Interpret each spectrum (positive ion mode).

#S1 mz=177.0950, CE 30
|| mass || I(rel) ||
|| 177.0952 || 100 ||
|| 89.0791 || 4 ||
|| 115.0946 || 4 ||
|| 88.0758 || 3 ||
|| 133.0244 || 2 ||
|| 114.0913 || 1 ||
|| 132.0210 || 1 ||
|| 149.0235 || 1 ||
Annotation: Ion formula C7H14NO4+; adduct and structure open. The selected precursor is its M+1 isotope peak.

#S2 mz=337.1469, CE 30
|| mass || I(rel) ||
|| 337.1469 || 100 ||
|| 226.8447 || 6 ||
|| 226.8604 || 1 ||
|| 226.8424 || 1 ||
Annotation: Ion formula C12H26NaO9+; adduct and structure open. This ion alone may not settle the call.

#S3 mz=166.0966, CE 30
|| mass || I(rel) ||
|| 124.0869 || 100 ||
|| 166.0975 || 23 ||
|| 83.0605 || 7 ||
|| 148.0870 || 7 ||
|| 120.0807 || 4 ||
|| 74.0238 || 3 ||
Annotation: Ion C8H12N3O+, likely [M+H]+ of C8H11N3O; structure open. (p = 0.84).
Peak assignments: 166.0975 C8H12N3O+ precursor; 148.0870 C8H10N3+ loss of H2O; 124.0869 C6H10N3+ loss of C2H2O; 83.0605 C4H7N2+ loss of C4H5NO

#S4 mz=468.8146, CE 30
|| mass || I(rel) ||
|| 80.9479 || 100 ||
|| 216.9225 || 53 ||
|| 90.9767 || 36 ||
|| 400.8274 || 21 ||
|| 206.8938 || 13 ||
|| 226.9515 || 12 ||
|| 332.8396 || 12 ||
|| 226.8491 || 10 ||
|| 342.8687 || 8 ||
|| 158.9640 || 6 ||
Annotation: Likely inorganic or metal-containing ion. (p = 0.80).

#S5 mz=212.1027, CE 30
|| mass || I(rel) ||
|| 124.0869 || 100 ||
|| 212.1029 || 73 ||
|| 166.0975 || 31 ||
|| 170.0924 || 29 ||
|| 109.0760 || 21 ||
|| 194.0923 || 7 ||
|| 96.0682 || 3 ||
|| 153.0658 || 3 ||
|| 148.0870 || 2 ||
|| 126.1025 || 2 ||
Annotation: Tentatively N-Acetyl-1-methyl-histidine, CC(=O)NC(Cc1cn(C)cn1)C(=O)O (C9H13N3O3, [M+H]+). Likely class: Carboxylic acids and derivatives. (p = 0.52).
Peak assignments: 212.1029 C9H14N3O3+ precursor; 194.0923 C9H12N3O2+ loss of H2O; 170.0924 C7H12N3O2+ loss of C2H2O; 166.0975 C8H12N3O+ loss of CH2O2; 124.0869 C6H10N3+ loss of C3H4O3; 109.0760 C6H9N2+
Possible structures for C9H13N3O3 [M+H]+ (probability): N-Acetyl-1-methyl-histidine, CC(=O)NC(Cc1cn(C)cn1)C(=O)O, p=0.52; N-Acetyl-3-methylhistidine, CC(=O)NC(Cc1cncn1C)C(=O)O, p=0.05; something else, p=0.43

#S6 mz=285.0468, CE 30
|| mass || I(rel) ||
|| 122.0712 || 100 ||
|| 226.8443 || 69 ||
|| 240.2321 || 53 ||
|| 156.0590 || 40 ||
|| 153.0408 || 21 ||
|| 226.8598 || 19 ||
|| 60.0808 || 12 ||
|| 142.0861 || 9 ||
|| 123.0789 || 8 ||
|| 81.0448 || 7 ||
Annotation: Low-mass fragments fit 81.0448 C4H5N2+, 60.0808 C3H10N+. Formula: undetermined. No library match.

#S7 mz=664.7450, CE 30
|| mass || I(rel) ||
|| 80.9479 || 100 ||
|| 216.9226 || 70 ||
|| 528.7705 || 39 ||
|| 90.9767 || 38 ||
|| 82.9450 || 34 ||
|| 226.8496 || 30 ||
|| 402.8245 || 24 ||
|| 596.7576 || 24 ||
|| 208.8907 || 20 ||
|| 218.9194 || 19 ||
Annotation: Likely inorganic or metal-containing ion. (p = 0.80).

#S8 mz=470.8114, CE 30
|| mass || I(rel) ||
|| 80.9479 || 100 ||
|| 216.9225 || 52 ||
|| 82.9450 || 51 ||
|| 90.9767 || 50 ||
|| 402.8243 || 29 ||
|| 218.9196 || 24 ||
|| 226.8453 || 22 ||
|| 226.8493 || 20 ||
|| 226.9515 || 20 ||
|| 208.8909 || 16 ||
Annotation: Likely inorganic or metal-containing ion. (p = 0.80).
